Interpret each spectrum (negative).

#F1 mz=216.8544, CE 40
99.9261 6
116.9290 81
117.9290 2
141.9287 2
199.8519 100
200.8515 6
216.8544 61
Likely inorganic or metal-containing ion. It comes off at 14.9 min.

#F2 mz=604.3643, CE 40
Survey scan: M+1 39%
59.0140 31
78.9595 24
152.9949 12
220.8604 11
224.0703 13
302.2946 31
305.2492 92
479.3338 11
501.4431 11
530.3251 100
Composition C30H55NO9P-; not identified further. It comes off at 14.8 min.

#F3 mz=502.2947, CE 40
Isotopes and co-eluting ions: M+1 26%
78.9593 12 O3P-
169.9298 10
302.2884 15
305.2490 100 C20H33O2-
502.2933 22 C25H45NO7P- (precursor)
Probably LPE 20:3, C25H46NO7P, as [M-H]-. It comes off at 14.7 min.

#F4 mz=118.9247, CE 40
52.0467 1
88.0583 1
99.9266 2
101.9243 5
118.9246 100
Likely inorganic or metal-containing ion. It comes off at 14.9 min.

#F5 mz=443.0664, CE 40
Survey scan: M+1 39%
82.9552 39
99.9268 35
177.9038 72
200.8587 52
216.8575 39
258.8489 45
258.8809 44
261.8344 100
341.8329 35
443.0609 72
Likely inorganic or metal-containing ion. It comes off at 14.4 min.

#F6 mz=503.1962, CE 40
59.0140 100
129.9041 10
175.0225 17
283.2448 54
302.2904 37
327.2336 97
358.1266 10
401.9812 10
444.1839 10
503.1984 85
No annotation. It comes off at 14.5 min.

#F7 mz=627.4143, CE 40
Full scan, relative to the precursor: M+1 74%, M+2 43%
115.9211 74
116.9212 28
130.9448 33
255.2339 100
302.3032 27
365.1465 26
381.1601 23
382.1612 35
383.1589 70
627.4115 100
Not annotated. It comes off at 14.8 min.

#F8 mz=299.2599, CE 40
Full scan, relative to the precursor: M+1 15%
59.0141 100 C2H3O2-
65.9787 2
80.9652 2
149.0156 2
159.8256 2
175.0280 3
199.8518 8
299.2594 65 C18H35O3- (precursor)
C18H35O3-; most likely C18H36O3 as [M-H]-. No structure assigned. It comes off at 14.8 min.
Structure candidates for C18H36O3 [M-H]-, most likely first: 3-hydroxyoctadecanoate, CCCCCCCCCCCCCCCC(O)CC(=O)O (43%); not listed (57%)

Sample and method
Source: Mus musculus
MS platform: Thermo Q Exactive HF hybrid Orbitrap
Material: anterior cingulate cortex
Genotype: Shank3b knockout
This injection: chromatography: Reversed phase; Thermo Hypersil GOLD aQ (100 x 2.1mm,1.9um); treatment: KO
Title: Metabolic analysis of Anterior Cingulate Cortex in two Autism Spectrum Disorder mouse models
